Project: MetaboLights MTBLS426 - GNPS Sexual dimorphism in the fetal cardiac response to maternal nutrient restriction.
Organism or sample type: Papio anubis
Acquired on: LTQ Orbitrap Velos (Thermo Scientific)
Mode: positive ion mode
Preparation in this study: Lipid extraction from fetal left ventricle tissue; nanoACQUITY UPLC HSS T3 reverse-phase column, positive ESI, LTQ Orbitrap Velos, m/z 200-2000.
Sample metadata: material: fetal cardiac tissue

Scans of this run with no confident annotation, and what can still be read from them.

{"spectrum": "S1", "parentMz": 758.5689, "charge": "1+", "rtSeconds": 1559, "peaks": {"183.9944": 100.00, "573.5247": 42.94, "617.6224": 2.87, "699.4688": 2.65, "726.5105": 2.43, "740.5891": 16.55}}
Tentatively the lipid PC 34:2 (C42H80NO8P, [M+H]+). Estimated probability 0.57.
Peaks:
  m/z 573.5247 C38H69O3+

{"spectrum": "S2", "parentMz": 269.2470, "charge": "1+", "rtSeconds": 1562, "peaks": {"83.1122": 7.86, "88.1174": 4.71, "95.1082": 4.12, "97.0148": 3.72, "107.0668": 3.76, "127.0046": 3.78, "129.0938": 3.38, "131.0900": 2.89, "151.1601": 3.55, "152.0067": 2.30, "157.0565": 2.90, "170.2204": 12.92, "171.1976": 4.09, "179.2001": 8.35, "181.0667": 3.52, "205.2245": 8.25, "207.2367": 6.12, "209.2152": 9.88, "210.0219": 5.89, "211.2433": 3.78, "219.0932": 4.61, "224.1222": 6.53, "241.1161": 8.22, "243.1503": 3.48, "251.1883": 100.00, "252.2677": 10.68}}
Best ion formula, uncertain: C17H33O2+. This scan alone may not settle the call. Much of the strong signal is not assigned to this ion.

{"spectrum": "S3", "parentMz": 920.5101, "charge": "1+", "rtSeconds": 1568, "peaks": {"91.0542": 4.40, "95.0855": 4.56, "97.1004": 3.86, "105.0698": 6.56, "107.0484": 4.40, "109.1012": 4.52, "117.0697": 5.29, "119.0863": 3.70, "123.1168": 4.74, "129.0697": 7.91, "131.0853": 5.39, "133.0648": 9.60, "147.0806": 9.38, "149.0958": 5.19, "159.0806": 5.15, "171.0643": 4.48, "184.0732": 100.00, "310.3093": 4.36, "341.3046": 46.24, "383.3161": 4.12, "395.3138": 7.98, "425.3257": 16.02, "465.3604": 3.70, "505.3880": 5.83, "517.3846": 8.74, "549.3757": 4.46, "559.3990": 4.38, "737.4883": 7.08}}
Fragments with one fitting formula: 131.0853 C10H11+, 129.0697 C10H9+, 117.0697 C9H9+, 105.0698 C8H9+.

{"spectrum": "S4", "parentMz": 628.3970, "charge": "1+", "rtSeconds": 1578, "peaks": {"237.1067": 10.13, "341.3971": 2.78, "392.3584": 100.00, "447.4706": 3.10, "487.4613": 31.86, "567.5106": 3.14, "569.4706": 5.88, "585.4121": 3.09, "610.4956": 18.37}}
Best ion formula, uncertain: C33H59NO8P+. This ion alone may not settle the call. Estimated probability 0.70.

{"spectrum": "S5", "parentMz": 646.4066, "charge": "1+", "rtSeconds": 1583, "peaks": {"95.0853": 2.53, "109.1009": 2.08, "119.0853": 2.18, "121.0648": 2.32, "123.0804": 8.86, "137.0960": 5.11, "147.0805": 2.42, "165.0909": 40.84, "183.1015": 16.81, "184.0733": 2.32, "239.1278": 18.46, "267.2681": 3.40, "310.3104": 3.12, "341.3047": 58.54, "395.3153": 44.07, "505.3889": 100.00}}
Best ion formula, uncertain: C33H61NO9P+. Estimated probability 0.77.
Peaks:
  m/z 505.3889 C31H53O5+
  m/z 395.3153 C24H43O4+
  m/z 341.3047 C21H41O3+
  m/z 239.1278 C13H19O4+
  m/z 183.1015 C10H15O3+
  m/z 165.0909 C10H13O2+
  m/z 137.0960 C9H13O+
  m/z 123.0804 C8H11O+

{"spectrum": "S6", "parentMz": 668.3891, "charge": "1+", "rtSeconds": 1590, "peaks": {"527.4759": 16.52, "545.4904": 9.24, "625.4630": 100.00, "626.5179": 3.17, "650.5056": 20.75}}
Best ion formula, uncertain: C33H60NNaO9P+. This ion alone may not settle the call. Much of the strong signal is not assigned to this ion.

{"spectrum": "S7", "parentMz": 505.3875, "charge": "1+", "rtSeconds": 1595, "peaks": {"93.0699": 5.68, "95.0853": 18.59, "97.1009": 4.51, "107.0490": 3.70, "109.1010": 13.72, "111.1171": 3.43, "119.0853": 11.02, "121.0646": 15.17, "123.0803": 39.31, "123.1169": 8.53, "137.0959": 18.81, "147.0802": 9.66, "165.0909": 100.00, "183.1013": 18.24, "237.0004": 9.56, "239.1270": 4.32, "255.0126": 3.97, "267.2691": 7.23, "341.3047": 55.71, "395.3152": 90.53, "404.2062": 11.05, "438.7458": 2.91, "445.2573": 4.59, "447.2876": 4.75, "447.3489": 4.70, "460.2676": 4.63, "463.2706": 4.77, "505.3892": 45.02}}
Best ion formula, uncertain: C31H53O5+. Estimated probability 0.76.
Peaks:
  m/z 505.3892 C31H53O5+ (precursor)
  m/z 447.3489 C28H47O4+ (loss of C3H6O)
  m/z 395.3152 C24H43O4+
  m/z 341.3047 C21H41O3+
  m/z 267.2691 C18H35O+
  m/z 239.1270 C13H19O4+
  m/z 183.1013 C10H15O3+
  m/z 165.0909 C10H13O2+
  m/z 147.0802 C10H11O+
  m/z 137.0959 C9H13O+
  m/z 123.1169 C9H15+
  m/z 123.0803 C8H11O+
  m/z 121.0646 C8H9O+
  m/z 119.0853 C9H11+
  m/z 109.1010 C8H13+
  m/z 97.1009 C7H13+
  m/z 95.0853 C7H11+
  m/z 93.0699 C7H9+

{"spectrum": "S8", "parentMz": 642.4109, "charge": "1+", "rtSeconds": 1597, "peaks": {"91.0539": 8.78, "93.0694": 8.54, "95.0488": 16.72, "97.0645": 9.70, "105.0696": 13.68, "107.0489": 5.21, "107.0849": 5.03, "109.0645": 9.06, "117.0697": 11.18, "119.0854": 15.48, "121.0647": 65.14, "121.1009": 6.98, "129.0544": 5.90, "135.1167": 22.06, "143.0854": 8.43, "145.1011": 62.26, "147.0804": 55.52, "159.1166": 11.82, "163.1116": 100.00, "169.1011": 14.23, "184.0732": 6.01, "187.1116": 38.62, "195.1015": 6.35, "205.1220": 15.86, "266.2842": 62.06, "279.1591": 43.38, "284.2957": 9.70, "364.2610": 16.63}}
Fragments with one fitting formula: 169.1011 C13H13+, 159.1166 C12H15+, 145.1011 C11H13+, 143.0854 C11H11+, 135.1167 C10H15+, 121.1009 C9H13+, 119.0854 C9H11+, 117.0697 C9H9+, 107.0849 C8H11+, 105.0696 C8H9+, 93.0694 C7H9+, 91.0539 C7H7+.

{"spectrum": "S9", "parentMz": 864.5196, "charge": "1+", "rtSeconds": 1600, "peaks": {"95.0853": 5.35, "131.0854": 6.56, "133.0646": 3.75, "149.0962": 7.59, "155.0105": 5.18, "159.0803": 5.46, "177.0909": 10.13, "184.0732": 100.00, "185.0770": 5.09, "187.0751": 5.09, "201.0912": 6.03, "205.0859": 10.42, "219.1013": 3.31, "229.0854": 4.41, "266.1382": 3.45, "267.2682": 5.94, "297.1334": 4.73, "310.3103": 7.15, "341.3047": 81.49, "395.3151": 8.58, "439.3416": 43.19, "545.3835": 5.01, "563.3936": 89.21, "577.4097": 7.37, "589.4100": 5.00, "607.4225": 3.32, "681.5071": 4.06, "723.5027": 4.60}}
Fragments with one fitting formula: 131.0854 C10H11+, 95.0853 C7H11+.

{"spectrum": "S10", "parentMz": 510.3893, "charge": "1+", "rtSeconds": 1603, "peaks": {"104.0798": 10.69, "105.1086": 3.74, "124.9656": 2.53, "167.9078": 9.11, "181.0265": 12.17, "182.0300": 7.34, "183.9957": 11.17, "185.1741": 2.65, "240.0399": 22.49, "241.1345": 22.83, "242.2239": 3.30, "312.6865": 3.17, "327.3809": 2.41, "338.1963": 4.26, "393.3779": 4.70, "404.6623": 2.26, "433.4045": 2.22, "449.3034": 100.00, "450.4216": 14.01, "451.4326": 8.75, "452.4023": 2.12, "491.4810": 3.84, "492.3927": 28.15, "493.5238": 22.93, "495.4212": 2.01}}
Composition C26H57NO6P+; not identified further. This scan alone may not settle the call.

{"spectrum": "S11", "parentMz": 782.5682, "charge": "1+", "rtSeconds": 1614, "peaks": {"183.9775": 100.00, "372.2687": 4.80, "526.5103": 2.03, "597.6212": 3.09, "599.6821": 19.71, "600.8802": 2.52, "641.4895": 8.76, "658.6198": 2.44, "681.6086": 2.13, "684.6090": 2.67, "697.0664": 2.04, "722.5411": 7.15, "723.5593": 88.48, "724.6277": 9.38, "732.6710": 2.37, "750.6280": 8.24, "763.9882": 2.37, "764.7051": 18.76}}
Probably PC 36:4, C44H80NO8P, as [M+H]+. Estimated probability 0.74.
Peaks:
  m/z 641.4895 C37H70O6P+
  m/z 372.2687 C27H34N+

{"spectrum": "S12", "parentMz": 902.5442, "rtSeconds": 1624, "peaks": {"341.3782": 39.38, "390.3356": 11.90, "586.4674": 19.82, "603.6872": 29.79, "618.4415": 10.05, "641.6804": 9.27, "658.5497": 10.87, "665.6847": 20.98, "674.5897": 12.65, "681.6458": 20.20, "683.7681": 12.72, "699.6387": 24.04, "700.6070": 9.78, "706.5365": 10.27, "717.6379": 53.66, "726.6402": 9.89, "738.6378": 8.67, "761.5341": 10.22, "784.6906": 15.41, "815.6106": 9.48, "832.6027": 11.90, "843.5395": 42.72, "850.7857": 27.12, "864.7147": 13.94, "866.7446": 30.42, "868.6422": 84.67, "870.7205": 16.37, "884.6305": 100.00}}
Best ion formula, uncertain: C46H80NO16+. Much of the strong signal is not assigned to this ion.

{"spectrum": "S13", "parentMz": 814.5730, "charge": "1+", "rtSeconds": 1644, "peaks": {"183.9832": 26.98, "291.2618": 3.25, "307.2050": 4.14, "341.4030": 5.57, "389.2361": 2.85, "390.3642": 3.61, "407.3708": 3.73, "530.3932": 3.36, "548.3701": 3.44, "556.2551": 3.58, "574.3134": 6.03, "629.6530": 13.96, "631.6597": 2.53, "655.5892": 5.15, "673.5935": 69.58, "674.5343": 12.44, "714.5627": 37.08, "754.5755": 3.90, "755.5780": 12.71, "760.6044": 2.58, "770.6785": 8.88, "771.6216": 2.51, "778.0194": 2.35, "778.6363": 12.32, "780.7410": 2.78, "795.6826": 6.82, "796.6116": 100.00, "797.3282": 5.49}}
Best ion formula, uncertain: C48H81NO7P+. Much of the strong signal is not assigned to this ion.

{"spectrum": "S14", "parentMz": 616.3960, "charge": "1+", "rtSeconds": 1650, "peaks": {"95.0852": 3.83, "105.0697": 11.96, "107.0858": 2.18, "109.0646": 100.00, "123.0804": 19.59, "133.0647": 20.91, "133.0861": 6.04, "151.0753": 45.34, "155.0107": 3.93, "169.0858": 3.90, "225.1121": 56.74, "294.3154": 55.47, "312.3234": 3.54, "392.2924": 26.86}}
Best ion formula, uncertain: C32H59NO8P+.
Peaks:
  m/z 392.2924 C20H43NO4P+
  m/z 294.3154 C20H40N+
  m/z 225.1121 C12H17O4+
  m/z 151.0753 C9H11O2+
  m/z 133.0647 C9H9O+
  m/z 123.0804 C8H11O+
  m/z 109.0646 C7H9O+
  m/z 105.0697 C8H9+

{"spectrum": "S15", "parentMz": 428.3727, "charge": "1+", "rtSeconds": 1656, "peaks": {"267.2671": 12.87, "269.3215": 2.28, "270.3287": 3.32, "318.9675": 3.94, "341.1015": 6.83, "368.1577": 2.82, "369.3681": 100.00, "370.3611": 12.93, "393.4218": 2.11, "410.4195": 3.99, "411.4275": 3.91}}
Best ion formula, uncertain: C25H50NO4+. Much of the strong signal is not assigned to this ion.

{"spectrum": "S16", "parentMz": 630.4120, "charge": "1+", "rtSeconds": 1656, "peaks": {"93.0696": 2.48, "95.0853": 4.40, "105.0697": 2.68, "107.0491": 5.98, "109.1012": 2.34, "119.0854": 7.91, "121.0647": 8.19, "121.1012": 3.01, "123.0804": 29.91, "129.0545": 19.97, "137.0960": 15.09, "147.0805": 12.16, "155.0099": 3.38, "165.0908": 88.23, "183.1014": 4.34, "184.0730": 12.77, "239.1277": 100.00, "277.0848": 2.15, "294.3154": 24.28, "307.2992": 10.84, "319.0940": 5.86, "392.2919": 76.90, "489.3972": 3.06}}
Fragments with one fitting formula: 119.0854 C9H11+. Candidate ion formulas, none certain: C33H61NO8P+ (98% of fragment height); C40H56NO5+ (95% of fragment height).

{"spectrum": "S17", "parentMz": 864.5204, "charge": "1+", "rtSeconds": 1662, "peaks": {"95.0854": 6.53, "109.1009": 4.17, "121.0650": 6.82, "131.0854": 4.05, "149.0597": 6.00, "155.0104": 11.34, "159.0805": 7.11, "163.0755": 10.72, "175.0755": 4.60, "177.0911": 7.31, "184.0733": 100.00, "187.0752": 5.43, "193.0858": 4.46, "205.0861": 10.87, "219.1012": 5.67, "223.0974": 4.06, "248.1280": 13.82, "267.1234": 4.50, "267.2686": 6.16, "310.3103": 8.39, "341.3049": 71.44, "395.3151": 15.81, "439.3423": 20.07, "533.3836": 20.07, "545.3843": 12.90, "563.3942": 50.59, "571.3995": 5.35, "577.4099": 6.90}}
Fragments with one fitting formula: 121.0650 C8H9O+, 95.0854 C7H11+.

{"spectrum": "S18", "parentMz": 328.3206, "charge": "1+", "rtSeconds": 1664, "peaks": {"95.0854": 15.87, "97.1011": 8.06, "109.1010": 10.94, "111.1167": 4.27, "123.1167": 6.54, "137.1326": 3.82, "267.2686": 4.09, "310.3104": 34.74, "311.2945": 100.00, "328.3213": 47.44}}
[M+H]+ of C20H41NO2; probably NAE 18:0, CCCCCCCCCCCCCCCCCC(=O)NCCO or a near isomer. Likely class: Organonitrogen compounds. Estimated probability 0.70.
Peaks:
  m/z 328.3213 C20H42NO2+ (precursor)
  m/z 311.2945 C20H39O2+ (loss of NH3)
  m/z 310.3104 C20H40NO+ (loss of H2O)
  m/z 267.2686 C18H35O+ (loss of C2H7NO)
  m/z 123.1167 C9H15+
  m/z 111.1167 C8H15+
  m/z 109.1010 C8H13+
  m/z 97.1011 C7H13+
  m/z 95.0854 C7H11+
Possible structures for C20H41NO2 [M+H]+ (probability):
  NAE 18:0, CCCCCCCCCCCCCCCCCC(=O)NCCO: 0.70
  something else: 0.30

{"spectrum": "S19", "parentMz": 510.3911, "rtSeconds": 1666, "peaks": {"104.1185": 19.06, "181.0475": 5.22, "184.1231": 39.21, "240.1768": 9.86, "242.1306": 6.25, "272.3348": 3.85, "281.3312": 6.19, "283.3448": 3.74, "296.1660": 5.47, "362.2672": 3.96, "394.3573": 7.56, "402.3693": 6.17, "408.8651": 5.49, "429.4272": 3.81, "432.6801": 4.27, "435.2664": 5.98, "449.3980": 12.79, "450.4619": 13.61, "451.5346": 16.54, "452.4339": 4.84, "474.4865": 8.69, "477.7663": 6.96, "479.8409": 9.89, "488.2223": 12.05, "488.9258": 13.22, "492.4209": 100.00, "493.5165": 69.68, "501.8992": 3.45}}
Composition C26H57NO6P+; not identified further. This scan alone may not settle the call. Much of the strong signal is not assigned to this ion.
